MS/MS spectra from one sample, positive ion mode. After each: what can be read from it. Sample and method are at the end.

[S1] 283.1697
107.0485,100 <C7H7O+>
133.0644,17 <C9H9O+>
147.0806,13 <C10H11O+>
197.0598,19 <C13H9O2+ loss of C6H14>
198.0656,11
199.0754,12 <C13H11O2+ loss of C6H12>
211.0758,81 <C14H11O2+ loss of C5H12>
212.0807,12
215.0225,13
225.0912,13 <C15H13O2+ loss of C4H10>
Assignment: Ion formula probably C19H23O2+. Confidence 0.70. Retention 247 s.

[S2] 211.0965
77.0370,8 <C6H5+ phenyl>
95.0486,18 <C6H7O+>
105.0329,100 <C7H5O+ benzoyl>
106.0348,5
149.0597,64 <C9H9O2+ (*CCOC(=O)c1ccccc1)>
150.0620,4
185.0869,4
Assignment: Likely 2-(2-Hydroxyethoxy)ethyl benzoate, O=C(OCCOCCO)c1ccccc1 (C11H14O4, [M+H]+). Likely class: Benzene and substituted derivatives. Confidence 0.74. Retention 252 s.
Candidates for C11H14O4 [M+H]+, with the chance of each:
2-(2-Hydroxyethoxy)ethyl benzoate, O=C(OCCOCCO)c1ccccc1: 74%
other: 26%

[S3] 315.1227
105.0328,29 <C7H5O+>
106.0365,3
149.0592,100 <C9H9O2+>
150.0626,11
209.1210,3
247.0847,4
Assignment: Tentatively Diethylene glycol dibenzoate, O=C(OCCOCCOC(=O)c1ccccc1)c1ccccc1 (C18H18O5, [M+H]+). Confidence 0.56. Retention 253 s.
Candidates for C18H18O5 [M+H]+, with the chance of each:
Diethylene glycol dibenzoate, O=C(OCCOCCOC(=O)c1ccccc1)c1ccccc1: 56%
other: 44%

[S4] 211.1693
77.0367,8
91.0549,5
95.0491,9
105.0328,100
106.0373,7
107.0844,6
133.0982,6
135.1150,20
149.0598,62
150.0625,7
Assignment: The ion is C13H23O2+. This scan alone may not settle the call. Retention 264 s.

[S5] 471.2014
161.0599,8 <C10H9O2+>
162.0670,10
233.0789,40
234.0813,7
235.0734,11
261.1110,100
262.1141,14
267.1005,8
309.1493,40
310.1508,12
Assignment: Ion C24H32NaO8+, likely [M+Na]+ of C24H32O8; structure open. This scan alone may not settle the call. Confidence 0.76. Retention 267 s.

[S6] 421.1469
105.0313,2 <C5H6NaO+>
124.0884,2
149.0576,1 <C7H10NaO2+>
204.0436,1
215.0247,2
295.0852,1 <C14H15O7+>
313.0923,1
333.1014,2 <C17H17O7+ loss of C2H9NaO2>
419.2359,5
421.1465,100 <precursor>
Assignment: Ion formula probably C19H26NaO9+. This scan alone may not settle the call. Confidence 0.73. Retention 269 s.

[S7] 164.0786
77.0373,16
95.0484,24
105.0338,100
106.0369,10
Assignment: The ion is C10H11O2+. What was isolated is the M+1 isotope of that ion. Confidence 0.97. Retention 271 s.

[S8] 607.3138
247.0857,10
261.1093,7 <C10H17N2O6+>
351.1830,15
365.1371,8
366.1375,11 <C21H20NO5+>
369.1953,100
370.1985,15
387.2055,97
388.2095,20
607.3164,7 <precursor>
Assignment: Ion formula probably C33H43N4O7+. This scan alone may not settle the call. Confidence 0.70. Retention 283 s.

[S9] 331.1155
105.0328,38
107.0824,5
119.0844,4
137.0942,6 <C7H14NaO+>
149.0592,100
168.9905,4
215.0271,8
231.0921,5
331.1172,45 <precursor>
Assignment: Ion C16H20NaO6+, likely [M+Na]+ of C16H20O6; structure open. Confidence 0.82. Retention 286 s.
Candidates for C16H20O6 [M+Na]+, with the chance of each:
2-[2-(2-prop-2-enoyloxyethoxy)ethoxy]ethyl benzoate, C=CC(=O)OCCOCCOCCOC(=O)c1ccccc1: 9%
CCOC(=O)CC1(C2(c3ccccc3)OCCO2)OCCO1: 8%
other: 83%

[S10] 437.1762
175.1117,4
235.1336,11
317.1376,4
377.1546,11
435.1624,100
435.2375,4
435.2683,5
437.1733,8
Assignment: Ion C20H30NaO9+, likely [M+Na]+ of C20H30O9; structure open. Retention 286 s.

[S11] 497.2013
117.0691,4
175.1122,6 <C12H15O+>
259.0945,61
260.0995,8
261.1100,100
262.1121,11
377.1584,7
437.1772,15 <C20H30NaO9+ loss of C2H4O2>
438.1814,4
497.2014,14 <precursor>
Assignment: Ion C22H34NaO11+, likely [M+Na]+ of C22H34O11; structure open. This scan alone may not settle the call. Confidence 0.91. Retention 286 s.

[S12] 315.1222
105.0330,43 <C7H5O+>
149.0602,100 <C9H9O2+>
150.0640,8
179.0021,4
181.0671,4
209.0598,22 <C14H9O2+>
210.0592,3
215.0198,4
253.0873,5 <C16H13O3+ loss of C2H6O2>
Assignment: Tentatively Diethylene glycol dibenzoate, O=C(OCCOCCOC(=O)c1ccccc1)c1ccccc1 (C18H18O5, [M+H]+). Likely class: Benzene and substituted derivatives. Confidence 0.52. Retention 290 s.
Candidates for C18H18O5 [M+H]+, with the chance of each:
Diethylene glycol dibenzoate, O=C(OCCOCCOC(=O)c1ccccc1)c1ccccc1: 52%
O=C(OCCOCCO)c1ccc(C(=O)c2ccccc2)cc1 (in silico): 8%
other: 40%

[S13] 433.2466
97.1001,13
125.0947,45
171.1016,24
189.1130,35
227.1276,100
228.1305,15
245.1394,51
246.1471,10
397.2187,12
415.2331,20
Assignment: Reads as magnesium adduct ion (MgC18H39N3O5S+). Confidence 0.54. Retention 292 s.

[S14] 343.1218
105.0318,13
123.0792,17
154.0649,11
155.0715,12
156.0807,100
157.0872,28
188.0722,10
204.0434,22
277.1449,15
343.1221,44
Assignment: Candidate ion formulas, none certain: C17H19N4O2S+ 0.38. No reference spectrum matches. Retention 294 s.

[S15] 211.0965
77.0388,4
79.0537,4 <C6H7+ (*c1ccccc1)>
95.0479,12 <C6H7O+>
102.0144,4
105.0325,100 <C7H5O+ benzoyl>
106.0358,10
149.0597,45 <C9H9O2+ (*CCOC(=O)c1ccccc1)>
Assignment: Likely 2-(2-Hydroxyethoxy)ethyl benzoate, O=C(OCCOCCO)c1ccccc1 (C11H14O4, [M+H]+). Likely class: Benzene and substituted derivatives. Confidence 0.74. Retention 295 s.
Candidates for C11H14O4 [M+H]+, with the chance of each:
2-(2-Hydroxyethoxy)ethyl benzoate, O=C(OCCOCCO)c1ccccc1: 74%
other: 26%

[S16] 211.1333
77.0376,5 <C6H5+>
91.0534,4 <C7H7+>
95.0489,9 <C6H7O+>
105.0043,7
105.0334,100 <C7H5O+>
106.0348,11
119.0840,6 <C9H11+ loss of C3H8O3>
149.0596,54 <C9H9O2+ loss of C3H10O>
150.0644,6
Assignment: Ion C12H19O3+, likely [M+H]+ of C12H18O3; structure open. Confidence 0.84. Retention 296 s.

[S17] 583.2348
143.0851,16
201.1285,21 <C14H17O+>
343.1545,21 <C18H24NaO5+>
403.1725,22 <C20H28NaO7+>
463.1944,43
464.1967,10
523.2137,77 <C24H36NaO11+ loss of C2H4O2>
524.2120,28
581.3642,9
583.2377,100 <precursor>
Assignment: Ion formula probably C26H40NaO13+. Confidence 0.58. Retention 303 s.

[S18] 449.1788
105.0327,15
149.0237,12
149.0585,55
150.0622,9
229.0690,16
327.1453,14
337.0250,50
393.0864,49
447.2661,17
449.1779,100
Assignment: Ion formula probably C21H30NaO9+. This scan alone may not settle the call. Retention 309 s.

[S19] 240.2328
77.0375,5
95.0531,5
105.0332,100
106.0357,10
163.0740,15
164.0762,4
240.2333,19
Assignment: Ion formula probably C15H30NO+. This scan alone may not settle the call. Retention 310 s.

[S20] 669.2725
227.1421,26
337.1042,15
353.1005,11
429.1869,11 <C22H30NaO7+>
489.2111,18 <C24H34NaO9+>
549.2222,29
550.2352,11
609.2504,61 <C28H42NaO13+ loss of C2H4O2>
610.2541,18
669.2728,100 <precursor>
Assignment: Ion formula probably C30H46NaO15+. This scan alone may not settle the call. Confidence 0.72. Retention 318 s.

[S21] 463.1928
149.0580,3 <C7H10NaO2+>
233.0818,4 <C13H13O4+>
243.0863,2
261.1114,2
347.1109,18 <C16H20NaO7+>
348.1154,4
409.1683,2
461.2157,2
461.2530,3
463.1930,100 <precursor>
Assignment: Ion C22H32NaO9+, likely [M+Na]+ of C22H32O9; structure open. Confidence 0.85. Retention 320 s.

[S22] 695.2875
253.1589,16
353.1983,7
385.1910,7 <C19H29O8+>
409.1637,7 <C22H26NaO6+>
410.1649,8
575.2391,23 <C26H39O14+>
635.2637,41 <C30H44NaO13+ loss of C2H4O2>
636.2671,9
637.2734,7
695.2831,100 <precursor>
Assignment: Ion C32H48NaO15+, likely [M+Na]+ of C32H48O15; structure open. This scan alone may not settle the call. Confidence 0.72. Retention 329 s.

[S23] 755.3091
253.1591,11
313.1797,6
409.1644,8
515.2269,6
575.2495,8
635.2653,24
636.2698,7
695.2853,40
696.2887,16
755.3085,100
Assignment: Neutral losses: C2H4O2 to 695.2853, C6H12O6 to 575.2495. No formula scored well. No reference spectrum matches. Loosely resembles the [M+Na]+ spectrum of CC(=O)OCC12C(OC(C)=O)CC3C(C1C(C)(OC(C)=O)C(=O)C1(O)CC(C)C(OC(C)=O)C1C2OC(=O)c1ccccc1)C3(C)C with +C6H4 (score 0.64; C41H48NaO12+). Retention 330 s.

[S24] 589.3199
125.0950,32 <C8H13O+>
171.1013,35 <C9H15O3+>
189.1120,32 <C9H17O4+>
213.1122,40 <C11H17O4+>
227.1276,100 <C12H19O4+>
383.2076,67 <C20H31O7+>
397.2225,32 <C21H33O7+>
401.2178,69 <C20H33O8+>
415.2339,27 <C21H35O8+>
553.2973,27 <C29H45O10+ loss of 2 H2O>
Assignment: Ion formula probably C29H49O12+. Retention 337 s.

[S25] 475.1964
105.0340,10 <C7H5O+>
149.0595,100 <C9H9O2+>
150.0640,8
163.0746,14 <C10H11O2+>
233.0793,7 <C13H13O4+>
257.0969,9 <C19H13O+>
261.1114,12 <C15H17O4+>
355.1755,7 <C18H27O7+>
361.1256,7 <C19H21O7+>
473.3055,8
Assignment: Ion C25H31O9+, likely [M+H]+ of C25H30O9; structure open. Likely class: Benzene and substituted derivatives. Another ion of the same compound would help confirm this. Confidence 0.86. Retention 340 s.

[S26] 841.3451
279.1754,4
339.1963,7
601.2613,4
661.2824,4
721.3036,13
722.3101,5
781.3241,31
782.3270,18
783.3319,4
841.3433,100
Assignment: Neutral losses: C2H4O2 to 781.3241, C6H12O6 to 661.2824. No formula scored well. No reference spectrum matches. Retention 340 s.

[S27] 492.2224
105.0316,26
149.0252,13 <C8H5O3+>
149.0597,100 <C9H9O2+>
163.0748,49 <C10H11O2+>
233.0778,38
277.0714,29 <C14H13O6+>
375.1413,14 <C20H23O7+>
381.0943,28
489.2886,11
489.3252,14
Assignment: Ion C25H34NO9+, likely [M+NH4]+ of C25H30O9; structure open. Likely class: Benzene and substituted derivatives. Another ion of the same compound would help confirm this. Confidence 0.86. Retention 342 s.

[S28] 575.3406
125.0956,56 <C8H13O+>
171.1009,49 <C9H15O3+>
189.1110,59 <C9H17O4+>
227.1270,100 <C12H19O4+>
245.1393,36 <C12H21O5+>
261.1086,42
337.1059,72
365.1343,26
369.2262,58 <C20H33O6+>
387.2364,59 <C20H35O7+>
Assignment: Ion formula probably C29H51O11+. Retention 343 s.

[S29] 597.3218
189.1121,5 <C9H17O4+>
211.0956,9
227.1279,6
371.2045,5
387.2383,5
409.2216,21
410.2259,6
437.2188,9 <C21H34NaO8+>
595.3422,25
597.3240,100 <precursor>
Assignment: The ion is C29H50NaO11+. Likely class: Glycerolipids. Confidence 0.98. Retention 343 s.

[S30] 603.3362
125.0954,33 <C8H13O+>
153.0907,16 <C9H13O2+>
171.1018,21 <C9H15O3+>
189.1119,58 <C9H17O4+>
227.1281,100 <C12H19O4+>
228.1307,20
397.2225,57 <C21H33O7+>
398.2256,16
415.2319,78 <C21H35O8+>
585.3259,18 <C30H49O11+ loss of H2O>
Assignment: Ion formula probably C30H51O12+. Retention 348 s.

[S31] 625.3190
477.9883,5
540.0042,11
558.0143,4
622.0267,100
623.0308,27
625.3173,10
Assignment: Ion formula probably C30H50NaO12+. This scan alone may not settle the call. Some main peaks are unassigned, so the spectrum may be mixed. Retention 348 s.

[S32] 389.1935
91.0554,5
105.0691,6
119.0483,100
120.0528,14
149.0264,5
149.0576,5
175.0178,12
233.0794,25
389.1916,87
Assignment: Candidate ion formulas, none certain: C17H29N2O8+ 0.09. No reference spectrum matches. Retention 350 s.

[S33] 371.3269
93.0669,3
119.0466,5 <C3H7N2O3+>
211.2036,4
243.0907,4
247.0900,3
268.2630,100 <C17H34NO+>
269.2679,25
351.1836,8
369.1992,4
Assignment: Ion formula probably C21H43N2O3+. Confidence 0.77. Retention 350 s.

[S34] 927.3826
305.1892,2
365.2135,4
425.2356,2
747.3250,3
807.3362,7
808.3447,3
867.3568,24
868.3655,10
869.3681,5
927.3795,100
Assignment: Neutral losses: C2H4O2 to 867.3568, C6H12O6 to 747.3250. No formula scored well. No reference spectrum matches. Retention 353 s.

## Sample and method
Sample origin: Homo sapiens
Acquired on: maXis
Preparation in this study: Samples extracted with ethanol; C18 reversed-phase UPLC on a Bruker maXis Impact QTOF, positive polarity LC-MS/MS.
Sample metadata: method: C18 RP-UPLC maXis Impact positive mode; material: skin swab; clinical group: healthy late preterm infant
MassIVE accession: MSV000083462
